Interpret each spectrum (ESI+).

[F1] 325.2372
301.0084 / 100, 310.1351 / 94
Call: The ion is C19H33O4+. This scan alone may not settle the call. Eluted at 16.5 min.

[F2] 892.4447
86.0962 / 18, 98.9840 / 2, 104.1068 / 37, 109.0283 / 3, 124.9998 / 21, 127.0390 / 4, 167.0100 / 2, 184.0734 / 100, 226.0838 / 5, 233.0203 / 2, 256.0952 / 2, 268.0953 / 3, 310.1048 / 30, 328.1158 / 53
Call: Low-mass fragments fit 104.1068 C5H14NO+, 86.0962 C5H12N+. Commonly read as 104.1068 (choline), though other structures fit. Eluted at 16.6 min.

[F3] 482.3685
57.0334 / 100 = C3H5O+, 59.0490 / 37 = C3H7O+, 81.0696 / 26 = C6H9+, 83.0858 / 6 = C6H11+, 97.0648 / 15 = C6H9O+, 99.0803 / 47 = C6H11O+, 101.0968 / 8 = C6H13O+, 104.1071 / 6, 115.0754 / 90 = C6H11O2+, 117.0908 / 18 = C6H13O2+, 157.1225 / 82 = C9H17O2+, 184.0740 / 8
Call: Ion C24H52NO8+, likely [M+NH4]+ of C24H48O8; structure open. Likely class: Organooxygen compounds. Confidence 0.89. Eluted at 16.6 min.
Ranked candidates for C24H48O8 [M+NH4]+: 0.22 C=CCOCC(C)OCC(C)OCC(C)OCC(C)OCC(C)OCC(C)OCC(C)O (in silico) | 0.78 not listed

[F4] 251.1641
57.0697 / 8 = C4H9+, 139.0391 / 12 = C7H7O3+, 173.1325 / 1, 177.0912 / 2, 191.1435 / 2, 195.1018 / 100 = C11H15O3+, 219.1379 / 2, 233.1531 / 2, 251.1642 / 62 = precursor
Call: [M+H]+ of C15H22O3; best candidate, uncertain: 3,5-Di-Tert-Butyl-4-Hydroxybenzoic Acid, CC(C)(C)c1cc(C(=O)O)cc(C(C)(C)C)c1O. Likely class: Benzene and substituted derivatives. Confidence 0.57. Eluted at 16.7 min.
Ranked candidates for C15H22O3 [M+H]+: 0.57 3,5-Di-Tert-Butyl-4-Hydroxybenzoic Acid, CC(C)(C)c1cc(C(=O)O)cc(C(C)(C)C)c1O | 0.43 not listed

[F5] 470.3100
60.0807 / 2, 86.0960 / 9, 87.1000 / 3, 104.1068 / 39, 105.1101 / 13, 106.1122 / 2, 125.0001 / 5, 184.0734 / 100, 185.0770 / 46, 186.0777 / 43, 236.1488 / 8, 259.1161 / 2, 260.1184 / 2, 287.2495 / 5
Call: Low-mass fragments fit 104.1068 C5H14NO+, 86.0960 C5H12N+. Commonly read as 104.1068 (choline), though other structures fit. Eluted at 16.7 min.

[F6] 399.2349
357.1885 / 15 = C16H30NaO7+, 358.1922 / 1, 399.2355 / 100 = precursor
Call: Best ion formula, uncertain: C19H36NaO7+. Confidence 0.81. Eluted at 16.8 min.

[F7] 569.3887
59.0489 / 4, 73.0646 / 100 = C4H9O+, 85.0645 / 3, 87.0439 / 17 = C4H7O2+, 145.0860 / 69 = C7H13O3+, 184.0738 / 4
Call: Best ion formula, uncertain: C28H57O11+. Confidence 0.57. Eluted at 16.9 min.

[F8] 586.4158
55.0175 / 1, 59.0490 / 4 = C3H7O+, 73.0646 / 89 = C4H9O+, 74.0679 / 4, 85.0647 / 2, 87.0439 / 13 = C4H7O2+, 104.1072 / 1, 115.0751 / 1, 117.0910 / 2, 145.0859 / 100 = C7H13O3+, 146.0894 / 7, 149.0236 / 1, 184.0739 / 6
Call: Ion C28H60NO11+, likely [M+NH4]+ of C28H56O11; structure open. Confidence 0.77. Eluted at 17.0 min.

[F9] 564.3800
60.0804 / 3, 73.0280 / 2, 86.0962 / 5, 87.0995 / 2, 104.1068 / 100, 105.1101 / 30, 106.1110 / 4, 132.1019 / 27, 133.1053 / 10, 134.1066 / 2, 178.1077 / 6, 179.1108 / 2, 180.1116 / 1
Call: Low-mass fragments fit 132.1019 C6H14NO2+, 104.1068 C5H14NO+. Commonly read as 104.1068 (choline), though other structures fit. Eluted at 17.0 min.

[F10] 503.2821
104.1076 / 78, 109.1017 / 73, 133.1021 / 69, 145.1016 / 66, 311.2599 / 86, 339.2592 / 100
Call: Best ion formula, uncertain: C23H44NaO10+. This ion alone may not settle the call. Eluted at 17.1 min.

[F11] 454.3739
69.0697 / 9 = C5H9+, 71.0853 / 2, 83.0854 / 8 = C6H11+, 89.0595 / 87 = C4H9O2+, 97.1010 / 18 = C7H13+, 107.0702 / 5 = C4H11O3+, 109.1009 / 4, 111.1167 / 27 = C8H15+, 130.0864 / 3, 133.0859 / 100 = C6H13O3+, 151.0966 / 10 = C6H15O4+, 177.1124 / 13 = C8H17O4+, 195.1228 / 10 = C8H19O5+, 239.1490 / 69 = C10H23O6+
Call: Tentatively CCCCCCCCCCCOCCOCCOCCOCCOCCOCCO or a related isomer (C23H48O7, [M+NH4]+). Confidence 0.53. Eluted at 17.1 min.

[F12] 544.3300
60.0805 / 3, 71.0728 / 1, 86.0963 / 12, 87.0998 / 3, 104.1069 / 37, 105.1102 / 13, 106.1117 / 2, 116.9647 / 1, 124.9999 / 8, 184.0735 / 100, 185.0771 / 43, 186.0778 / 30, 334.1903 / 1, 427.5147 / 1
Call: A weak lead: LPC 20:5, C28H48NO7P, [M+H]+. The selected precursor is its M+2 isotope peak. Confidence 0.66. Eluted at 17.2 min.

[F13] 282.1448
190.0612 / 14, 208.0718 / 16 = C9H10N3O3+, 218.0926 / 5 = C11H12N3O2+, 236.1031 / 100 = C11H14N3O3+, 237.1064 / 4, 254.1139 / 1, 282.1454 / 3 = precursor
Call: [M+H]+ of C13H19N3O4; best candidate, uncertain: CCOC(=O)C(=CNc1cc(C)nn1C)C(=O)OCC. Confidence 0.52. Eluted at 17.3 min.
Ranked candidates for C13H19N3O4 [M+H]+: 0.52 CCOC(=O)C(=CNc1cc(C)nn1C)C(=O)OCC | 0.06 CCOC(=O)C(=CNc1ccnn1CC)C(=O)OCC | 0.05 CCOC(=O)Nc1cc(NC(=O)OCC)c(C)nc1C | 0.37 not listed

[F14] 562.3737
60.0807 / 2, 73.0283 / 2, 86.0964 / 4, 104.1070 / 100 = C5H14NO+, 105.1102 / 19, 132.1021 / 26 = C6H14NO2+, 133.1056 / 6
Call: [M+H]+ of C32H51NO7; probably LDGCC 22:6, CCC=CCC=CCC=CCC=CCC=CCC=CCCC(=O)OCC(O)COC(OCC[N+](C)(C)C)C(=O)[O-] or a near isomer. Confidence 0.80. Eluted at 17.4 min.
Ranked candidates for C32H51NO7 [M+H]+: 0.80 LDGCC 22:6, CCC=CCC=CCC=CCC=CCC=CCC=CCCC(=O)OCC(O)COC(OCC[N+](C)(C)C)C(=O)[O-] | 0.20 not listed

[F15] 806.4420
253.1315 / 6 = C14H18N2NaO+, 352.1998 / 8 = C19H27N3NaO2+, 375.2004 / 100, 376.2043 / 19, 380.1945 / 15 = C20H27N3NaO3+, 426.2368 / 9, 491.2629 / 7, 522.2687 / 10, 523.2751 / 6, 525.3047 / 49, 526.3080 / 15, 636.3742 / 8, 661.3325 / 10, 806.4418 / 11 = precursor
Call: Ion C40H61N7NaO9+, likely [M+Na]+ of C40H61N7O9; structure open. Confidence 0.72. Eluted at 17.4 min.

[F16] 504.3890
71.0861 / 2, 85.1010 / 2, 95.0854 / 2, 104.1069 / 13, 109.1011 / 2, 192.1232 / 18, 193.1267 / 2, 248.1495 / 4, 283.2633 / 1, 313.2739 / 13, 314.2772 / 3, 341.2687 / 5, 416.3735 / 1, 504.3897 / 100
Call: Tentative formulas, best first: C27H54NO7+ (81% of fragment height). Under C27H54NO7+: fragments: 416.3735 C24H50NO4+, 341.2687 C20H37O4+, 313.2739 C19H37O3+, 283.2633 C18H35O2+, 248.1495 C11H22NO5+, 192.1232 C8H18NO4+, 109.1011 C8H13+, 95.0854 C7H11+, 85.1010 C6H13+, 71.0861 C5H11+. Eluted at 17.6 min.

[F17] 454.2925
58.0649 / 56 = C3H8N+, 59.0683 / 4, 71.0864 / 3, 76.0767 / 3, 81.0713 / 3, 85.1030 / 3, 95.0819 / 3, 95.0882 / 4, 243.2291 / 3, 282.2776 / 2, 299.2581 / 100 = C18H35O3+, 300.2615 / 49
Call: Tentatively CCC(C)CCCCCCCCCCC(=O)OCC(O)COP(=O)(O)OCCNC or a related isomer (C21H44NO7P, [M+H]+). Likely class: Glycerophospholipids. This scan alone may not settle the call. Confidence 0.59. Eluted at 17.6 min.
Ranked candidates for C21H44NO7P [M+H]+: 0.59 CCC(C)CCCCCCCCCCC(=O)OCC(O)COP(=O)(O)OCCNC | 0.41 not listed

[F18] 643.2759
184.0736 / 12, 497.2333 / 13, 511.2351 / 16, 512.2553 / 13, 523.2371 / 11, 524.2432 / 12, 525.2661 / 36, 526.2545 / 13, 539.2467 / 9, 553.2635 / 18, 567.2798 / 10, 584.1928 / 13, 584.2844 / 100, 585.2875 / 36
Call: Best ion formula, uncertain: C35H39N4O8+. This scan alone may not settle the call. Eluted at 17.6 min.

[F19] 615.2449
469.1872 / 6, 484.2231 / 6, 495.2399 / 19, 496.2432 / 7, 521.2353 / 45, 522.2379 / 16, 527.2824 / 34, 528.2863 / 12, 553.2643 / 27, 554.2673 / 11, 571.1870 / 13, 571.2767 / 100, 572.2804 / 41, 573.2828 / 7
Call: The ion is C33H35N4O8+. This scan alone may not settle the call. Some main peaks are unassigned, so the spectrum may be mixed. Eluted at 17.7 min.

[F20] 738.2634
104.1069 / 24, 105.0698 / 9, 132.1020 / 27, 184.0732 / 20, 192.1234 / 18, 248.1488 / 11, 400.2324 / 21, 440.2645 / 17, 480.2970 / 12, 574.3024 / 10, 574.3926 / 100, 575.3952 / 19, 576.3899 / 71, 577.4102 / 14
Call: Low-mass fragments fit 132.1020 C6H14NO2+, 105.0698 C8H9+, 104.1069 C5H14NO+. Commonly read as 104.1069 (choline), though other structures fit. Eluted at 17.7 min.

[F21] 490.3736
60.0807 / 1, 73.0283 / 1, 86.0964 / 3, 104.1070 / 100 = C5H14NO+, 105.1101 / 6, 132.1021 / 25 = C6H14NO2+, 133.1055 / 2, 490.3745 / 29 = precursor
Call: [M+H]+ of C26H51NO7; probably LDGCC 16:0, CCCCCCCCCCCCCCCC(=O)OCC(O)COC(OCC[N+](C)(C)C)C(=O)[O-] or a near isomer. Confidence 0.84. Eluted at 17.8 min.
Ranked candidates for C26H51NO7 [M+H]+: 0.84 LDGCC 16:0, CCCCCCCCCCCCCCCC(=O)OCC(O)COC(OCC[N+](C)(C)C)C(=O)[O-] | 0.16 not listed

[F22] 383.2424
95.0857 / 31 = C7H11+, 105.0704 / 22 = C8H9+, 109.1014 / 30 = C8H13+, 145.1015 / 20 = C11H13+, 149.0238 / 44 = C8H5O3+, 157.1012 / 22 = C12H13+, 161.0964 / 19 = C11H13O+, 173.0969 / 22 = C12H13O+, 383.2392 / 100 = precursor
Call: Best ion formula, uncertain: C21H35O6+. Confidence 0.68. Eluted at 17.8 min.
Ranked candidates for C21H34O6 [M+H]+: 0.20 COC(=O)C1(C)CCCC2(C)C1C(O)C(O)C13CC(CCC21)C(O)(CO)C3 | 0.04 CC(=O)C1CCC2C3CC(OO)C4(OO)CC(O)CCC4(C)C3CCC12C | 0.76 not listed

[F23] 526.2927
86.0963 / 100 = C5H12N+, 91.0542 / 7 = C7H7+, 93.0699 / 6 = C7H9+, 95.0857 / 6 = C7H11+, 119.0855 / 7 = C9H11+, 124.9998 / 50 = C2H6O4P+, 136.9904 / 5, 163.0155 / 51 = C5H8O4P+, 181.0264 / 35 = C5H10O5P+, 184.0741 / 16 = C5H15NO4P+, 321.2264 / 6, 425.7770 / 6, 481.2708 / 8 = C26H42O6P+, 491.4256 / 6
Call: Best ion formula, uncertain: C27H45NO7P+. Likely class: Glycerophospholipids. Confidence 0.78. Eluted at 17.9 min.

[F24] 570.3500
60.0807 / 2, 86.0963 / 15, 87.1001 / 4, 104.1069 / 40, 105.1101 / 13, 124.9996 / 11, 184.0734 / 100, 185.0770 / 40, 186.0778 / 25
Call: Low-mass fragments fit 104.1069 C5H14NO+, 86.0963 C5H12N+. Commonly read as 104.1069 (choline), though other structures fit. Eluted at 17.9 min.

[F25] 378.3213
55.0541 / 6 = C4H7+, 73.0646 / 100 = C4H9O+, 91.0754 / 2, 132.0807 / 4, 142.0331 / 2, 145.1221 / 3, 162.0548 / 6, 185.1076 / 3, 190.1131 / 1, 216.0144 / 2, 229.0981 / 2, 261.9755 / 1, 288.1986 / 1, 363.1620 / 4
Call: Best ion formula, uncertain: C20H44NO5+. Confidence 0.66. Eluted at 17.9 min.
Ranked candidates for C20H40O5 [M+NH4]+: 0.48 1,6,11,16,21-pentaoxacyclopentacosane, C1CCOCCCCOCCCCOCCCCOCCCCOC1 | 0.52 not listed

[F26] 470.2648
72.0807 / 13 = C4H10N+, 103.0543 / 2, 120.0809 / 100 = C8H10N+, 121.0842 / 7, 131.0494 / 2, 140.0709 / 3, 156.1386 / 1, 184.1335 / 6 = C10H18NO2+, 187.1121 / 2, 196.1119 / 1, 214.1230 / 16 = C14H16NO+, 215.1268 / 2, 242.1179 / 6 = C15H16NO2+, 259.1450 / 5 = C15H19N2O2+
Call: Best ion formula, uncertain: C26H36N3O5+. Confidence 0.69. Eluted at 18.0 min.

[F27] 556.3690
59.0488 / 2, 73.0646 / 100 = C4H9O+, 85.0646 / 3, 87.0439 / 16 = C4H7O2+, 145.0860 / 100 = C7H13O3+, 184.0729 / 3
Call: Ion C26H54NO11+, likely [M+NH4]+ of C26H50O11; structure open. Confidence 0.74. Eluted at 18.1 min.

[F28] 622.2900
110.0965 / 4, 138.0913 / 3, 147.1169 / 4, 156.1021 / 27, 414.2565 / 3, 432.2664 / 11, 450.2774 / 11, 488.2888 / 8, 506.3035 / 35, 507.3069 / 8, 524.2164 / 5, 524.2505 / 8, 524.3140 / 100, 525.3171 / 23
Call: Mass differences fit H3PO4 to 524.3140. Low-mass fragments fit 156.1021 C8H14NO2+. Eluted at 18.1 min.

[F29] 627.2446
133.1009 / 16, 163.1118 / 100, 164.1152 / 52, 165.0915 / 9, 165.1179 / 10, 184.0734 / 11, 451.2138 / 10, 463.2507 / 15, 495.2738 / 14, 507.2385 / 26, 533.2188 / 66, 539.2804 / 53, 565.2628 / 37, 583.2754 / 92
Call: Low-mass fragments fit 165.0915 C10H13O2+, 163.1118 C11H15O+, 133.1009 C10H13+. Eluted at 18.2 min.

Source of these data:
Source given for the study: environmental samples
Acquired on: Q Exactive
Preparation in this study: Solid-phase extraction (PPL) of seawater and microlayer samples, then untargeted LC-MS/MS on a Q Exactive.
This injection: setting: seaspray mesocosm; extract: solid-phase extraction (PPL); material: total organic matter
Title: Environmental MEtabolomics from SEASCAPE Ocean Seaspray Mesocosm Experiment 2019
